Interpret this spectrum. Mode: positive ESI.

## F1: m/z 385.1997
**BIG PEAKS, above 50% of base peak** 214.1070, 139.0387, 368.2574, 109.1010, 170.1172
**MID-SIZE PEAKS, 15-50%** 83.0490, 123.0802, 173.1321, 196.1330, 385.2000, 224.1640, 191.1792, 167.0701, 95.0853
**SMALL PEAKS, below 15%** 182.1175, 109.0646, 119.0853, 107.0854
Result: C23H29O5+; most likely C23H28O5 as [M+H]+. No structure assigned. Estimated probability 0.78. Retention 7.2 min.
Annotated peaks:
- 83.0490 C5H7O+
- 95.0853 C7H11+
- 107.0854 C8H11+
- 109.0646 C7H9O+
- 109.1010 C8H13+
- 119.0853 C9H11+
- 123.0802 C8H11O+
- 139.0387 C7H7O3+
- 167.0701 C9H11O3+
- 173.1321 C13H17+
- 191.1792 C14H23+ loss of C9H6O5
- 385.2000 C23H29O5+ (precursor)

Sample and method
Organism listed for the study: Alternaria
Acquired on: Q Exactive
Preparation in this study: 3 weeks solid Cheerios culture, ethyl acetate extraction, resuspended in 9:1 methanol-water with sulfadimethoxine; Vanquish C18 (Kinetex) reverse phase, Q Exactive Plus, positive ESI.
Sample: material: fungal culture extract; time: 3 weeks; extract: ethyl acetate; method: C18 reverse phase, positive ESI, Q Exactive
Title: Chemical and Genetic Fungal Diversity
